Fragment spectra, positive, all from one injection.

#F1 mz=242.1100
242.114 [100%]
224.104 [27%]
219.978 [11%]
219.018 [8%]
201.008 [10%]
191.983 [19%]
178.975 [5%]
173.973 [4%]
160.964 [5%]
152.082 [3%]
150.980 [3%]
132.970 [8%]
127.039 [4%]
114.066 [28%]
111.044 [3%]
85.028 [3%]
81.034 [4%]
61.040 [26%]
Small ions: 114.066 C4H8N3O+, 85.028 C4H5O2+. No confident formula. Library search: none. Observed at 0.1 min.

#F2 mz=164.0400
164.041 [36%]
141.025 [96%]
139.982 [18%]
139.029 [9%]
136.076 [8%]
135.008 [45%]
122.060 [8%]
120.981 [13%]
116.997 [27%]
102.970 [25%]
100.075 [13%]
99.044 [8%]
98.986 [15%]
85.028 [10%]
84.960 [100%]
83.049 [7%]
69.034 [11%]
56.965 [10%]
No confident formula. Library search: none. Observed at 0.1 min.

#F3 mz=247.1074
230.139 [8%]
219.018 [27%]
205.912 [30%]
201.007 [14%]
181.013 [15%]
177.967 [27%]
163.003 [75%]
144.992 [19%]
136.075 [23%] <C8H10NO+ loss of C5H5NO2>
135.007 [8%]
129.066 [75%] <C5H9N2O2+ loss of C8H6O>
116.997 [13%]
115.050 [8%] <C4H7N2O2+ loss of C9H8O>
91.054 [100%] <C7H7+ loss of C6H8N2O3>
90.947 [7%]
84.960 [22%]
84.044 [38%] <C4H6NO+ loss of C9H9NO2>
61.040 [56%]
Likely Antineoplaston A10, O=C1CCC(NC(=O)Cc2ccccc2)C(=O)N1 or a close isomer (C13H14N2O3, [M+H]+). Confidence 0.79. Observed at 0.1 min.
Structure candidates for C13H14N2O3 [M+H]+, most likely first: Antineoplaston A10, O=C1CCC(NC(=O)Cc2ccccc2)C(=O)N1, p=49%; O=C1CCC(NC(=O)C2=CC=CCC=C2)C(=O)N1, p=4%; not listed, p=47%

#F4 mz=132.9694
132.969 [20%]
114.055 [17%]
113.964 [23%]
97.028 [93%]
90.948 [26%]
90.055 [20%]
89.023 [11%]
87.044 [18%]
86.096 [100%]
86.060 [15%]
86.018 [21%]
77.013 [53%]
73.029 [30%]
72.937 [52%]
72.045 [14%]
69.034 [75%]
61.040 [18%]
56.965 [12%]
No confident formula. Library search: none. Observed at 0.1 min.

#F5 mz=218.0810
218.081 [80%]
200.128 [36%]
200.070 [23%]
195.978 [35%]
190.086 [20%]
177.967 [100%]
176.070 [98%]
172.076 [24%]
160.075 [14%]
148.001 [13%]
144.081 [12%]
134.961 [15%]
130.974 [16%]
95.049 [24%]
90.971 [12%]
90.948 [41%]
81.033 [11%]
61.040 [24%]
Ion formula probably C12H12NO3+. Observed at 0.1 min.

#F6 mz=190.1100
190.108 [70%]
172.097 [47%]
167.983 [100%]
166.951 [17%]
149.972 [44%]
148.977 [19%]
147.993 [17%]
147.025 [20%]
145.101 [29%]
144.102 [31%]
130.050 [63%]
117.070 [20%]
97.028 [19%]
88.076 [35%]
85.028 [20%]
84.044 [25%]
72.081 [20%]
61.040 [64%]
Small ions: 145.101 C11H13+, 117.070 C9H9+, 72.081 C4H10N+. No confident formula. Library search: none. Observed at 0.1 min.

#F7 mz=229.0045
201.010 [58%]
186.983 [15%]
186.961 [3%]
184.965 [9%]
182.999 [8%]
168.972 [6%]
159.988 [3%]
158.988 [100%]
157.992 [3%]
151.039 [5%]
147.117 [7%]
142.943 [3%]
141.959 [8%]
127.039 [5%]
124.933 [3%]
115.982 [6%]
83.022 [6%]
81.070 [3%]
Neutral losses: CO to 201.010. No confident formula. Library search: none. Observed at 0.1 min.

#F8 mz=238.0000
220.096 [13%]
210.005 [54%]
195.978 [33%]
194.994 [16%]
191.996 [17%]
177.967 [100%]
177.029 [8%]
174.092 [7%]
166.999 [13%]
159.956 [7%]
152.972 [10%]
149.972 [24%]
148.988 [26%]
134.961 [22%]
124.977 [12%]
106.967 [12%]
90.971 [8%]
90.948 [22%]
Likely inorganic or metal-containing ion. Confidence 0.80. Observed at 0.2 min.

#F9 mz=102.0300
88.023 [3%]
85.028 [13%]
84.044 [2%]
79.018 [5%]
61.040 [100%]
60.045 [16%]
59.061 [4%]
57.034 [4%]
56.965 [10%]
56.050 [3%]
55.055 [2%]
Small ions: 85.028 C4H5O2+. No confident formula. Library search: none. Observed at 0.2 min.

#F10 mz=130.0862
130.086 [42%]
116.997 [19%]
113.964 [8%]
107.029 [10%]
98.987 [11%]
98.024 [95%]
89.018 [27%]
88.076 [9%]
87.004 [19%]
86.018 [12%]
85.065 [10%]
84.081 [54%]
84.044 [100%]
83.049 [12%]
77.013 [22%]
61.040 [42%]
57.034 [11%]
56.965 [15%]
Likely formula C6H11NO2 ([M+H]+, ion C6H12NO2+). Observed at 0.2 min.

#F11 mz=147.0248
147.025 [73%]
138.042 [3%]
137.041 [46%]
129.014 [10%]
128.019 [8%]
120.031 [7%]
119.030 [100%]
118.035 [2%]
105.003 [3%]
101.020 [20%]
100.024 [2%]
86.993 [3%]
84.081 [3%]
Probably not a sample metabolite as such: magnesium adduct ion, MgC2H7N2O4+. Confidence 0.55. Observed at 0.2 min.

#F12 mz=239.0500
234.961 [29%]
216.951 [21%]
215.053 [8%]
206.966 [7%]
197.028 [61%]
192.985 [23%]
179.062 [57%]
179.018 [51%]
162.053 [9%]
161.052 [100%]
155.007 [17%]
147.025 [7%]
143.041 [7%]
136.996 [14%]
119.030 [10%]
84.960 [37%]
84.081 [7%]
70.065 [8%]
Small ions: 70.065 C4H8N+. No confident formula. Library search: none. Observed at 0.2 min.

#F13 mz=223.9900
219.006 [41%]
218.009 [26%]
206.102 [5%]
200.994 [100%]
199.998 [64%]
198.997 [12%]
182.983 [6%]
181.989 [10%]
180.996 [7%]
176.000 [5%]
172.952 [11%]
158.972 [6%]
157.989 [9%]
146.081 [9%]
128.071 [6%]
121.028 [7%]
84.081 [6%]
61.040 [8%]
No confident formula. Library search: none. Observed at 0.2 min.

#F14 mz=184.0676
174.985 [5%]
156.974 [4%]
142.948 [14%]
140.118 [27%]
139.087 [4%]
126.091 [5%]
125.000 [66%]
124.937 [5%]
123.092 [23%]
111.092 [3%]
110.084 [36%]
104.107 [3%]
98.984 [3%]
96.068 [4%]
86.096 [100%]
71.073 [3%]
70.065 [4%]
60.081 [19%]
Small ions: 123.092 C7H11N2+. No confident formula. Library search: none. Observed at 0.2 min.

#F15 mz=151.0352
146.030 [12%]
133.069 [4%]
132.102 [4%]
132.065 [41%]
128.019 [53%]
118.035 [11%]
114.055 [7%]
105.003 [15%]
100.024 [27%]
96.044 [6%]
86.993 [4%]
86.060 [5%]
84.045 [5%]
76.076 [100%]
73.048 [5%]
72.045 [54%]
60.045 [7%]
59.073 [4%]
Probably not a sample metabolite as such: magnesium adduct ion, MgC5H7N2O2+. This scan alone may not settle the call. Confidence 0.77. Observed at 0.2 min.

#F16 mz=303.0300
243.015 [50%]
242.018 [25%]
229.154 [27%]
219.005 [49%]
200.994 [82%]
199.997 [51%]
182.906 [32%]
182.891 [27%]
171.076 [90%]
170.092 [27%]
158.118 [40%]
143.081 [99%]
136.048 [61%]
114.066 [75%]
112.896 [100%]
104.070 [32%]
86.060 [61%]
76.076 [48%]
Small ions: 86.060 C4H8NO+, 76.076 C3H10NO+. No confident formula. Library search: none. Observed at 0.3 min.

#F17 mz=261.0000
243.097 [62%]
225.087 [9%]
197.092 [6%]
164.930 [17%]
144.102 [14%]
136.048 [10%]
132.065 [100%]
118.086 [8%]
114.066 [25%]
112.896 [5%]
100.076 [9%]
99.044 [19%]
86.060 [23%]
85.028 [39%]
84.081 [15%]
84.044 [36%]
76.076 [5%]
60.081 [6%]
Small ions: 84.044 C4H6NO+, 60.081 C3H10N+. No confident formula. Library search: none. Observed at 0.3 min.

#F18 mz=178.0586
178.059 [93%] <C6H9N3NaO2+ precursor>
161.052 [17%]
160.097 [13%]
155.007 [11%]
142.087 [4%]
137.052 [10%]
136.996 [6%]
136.048 [100%] <C4H7N3NaO+ loss of C2H2O>
133.037 [24%] <C5H6N2NaO+ loss of CH3NO>
131.101 [4%]
119.030 [4%]
118.972 [6%]
118.086 [4%]
118.046 [4%]
117.055 [4%]
88.039 [4%]
62.982 [4%]
60.081 [6%]
Likely histidine, NC(Cc1c[nH]cn1)C(=O)O or a close isomer (C6H9N3O2, [M+Na]+). Confidence 0.75. Observed at 0.3 min.
Structure candidates for C6H9N3O2 [M+Na]+, most likely first: histidine, NC(Cc1c[nH]cn1)C(=O)O, p=48%; N-(6-oxo-4,5-dihydro-1H-pyridazin-5-yl)acetamide, CC(=O)NC1CC=NNC1=O, p=3%; not listed, p=49%

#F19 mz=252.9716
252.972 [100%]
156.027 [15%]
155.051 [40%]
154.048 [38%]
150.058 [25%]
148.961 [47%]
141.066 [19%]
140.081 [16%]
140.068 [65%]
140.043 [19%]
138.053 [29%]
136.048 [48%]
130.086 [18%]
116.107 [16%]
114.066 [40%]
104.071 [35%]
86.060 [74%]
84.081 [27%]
No confident formula. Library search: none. Observed at 0.3 min.

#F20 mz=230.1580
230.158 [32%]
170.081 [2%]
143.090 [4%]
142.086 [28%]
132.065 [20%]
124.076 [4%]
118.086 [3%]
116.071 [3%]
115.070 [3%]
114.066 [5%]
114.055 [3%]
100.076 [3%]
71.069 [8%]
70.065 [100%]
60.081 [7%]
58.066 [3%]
Ion formula C11H21N2O3+; adduct and structure open. What was isolated is the M+1 isotope of that ion. Confidence 0.97. Observed at 0.3 min.

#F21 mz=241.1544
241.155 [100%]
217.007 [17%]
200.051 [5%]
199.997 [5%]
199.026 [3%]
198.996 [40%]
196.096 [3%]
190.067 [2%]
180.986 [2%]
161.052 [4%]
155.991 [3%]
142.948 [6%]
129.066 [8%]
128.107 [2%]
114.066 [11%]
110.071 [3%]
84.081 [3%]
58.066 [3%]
Ion formula probably C12H21N2O3+. The call may need more than this one scan. Observed at 0.3 min.

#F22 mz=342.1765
230.121 [7%]
229.118 [100%] <C10H17N2O4+ loss of C4H7N3O>
132.065 [24%] <C5H10NO3+>
114.066 [4%] <C4H8N3O+>
70.065 [66%] <C4H8N+>
Ion formula probably C14H24N5O5+. Confidence 0.57. Observed at 0.3 min.

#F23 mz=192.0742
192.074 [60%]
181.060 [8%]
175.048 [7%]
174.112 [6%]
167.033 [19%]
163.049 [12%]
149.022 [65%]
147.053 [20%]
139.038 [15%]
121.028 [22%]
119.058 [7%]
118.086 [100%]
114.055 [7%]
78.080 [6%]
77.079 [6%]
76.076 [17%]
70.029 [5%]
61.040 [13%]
Ion formula C7H11N3NaO2+; adduct and structure open. Much of the strong signal is not assigned to this ion. Observed at 0.3 min.

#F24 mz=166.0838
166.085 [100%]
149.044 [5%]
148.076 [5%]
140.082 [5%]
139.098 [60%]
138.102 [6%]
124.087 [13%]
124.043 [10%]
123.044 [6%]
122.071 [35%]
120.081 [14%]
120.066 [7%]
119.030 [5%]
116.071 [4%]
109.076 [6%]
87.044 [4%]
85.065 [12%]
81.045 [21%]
Small ions: 124.087 C6H10N3+, 122.071 C6H8N3+, 120.066 C4H10NO3+, 116.071 C5H10NO2+, 109.076 C6H9N2+, 87.044 C4H7O2+, 85.065 C5H9O+. No confident formula. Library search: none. Observed at 0.3 min.

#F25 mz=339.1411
226.082 [30%]
208.072 [12%]
198.996 [3%]
190.061 [23%] <C9H11NaO3+•>
147.055 [3%]
114.066 [77%]
113.054 [2%]
112.050 [100%]
Ion formula probably C15H24NaO7+. Another ion of the same compound would help confirm this. Confidence 0.77. Observed at 0.3 min.

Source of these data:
Sample origin: Homo sapiens
Instrument: Q Exactive
Preparation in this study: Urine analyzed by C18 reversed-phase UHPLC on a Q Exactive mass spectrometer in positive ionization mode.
Material: urine
Method: C18 RP-UHPLC positive mode, Q Exactive
Clinical group: healthy
Title: SEED Grants - - Urine
Tags: GNPS, Urine, SEED Grants, Metabolomics
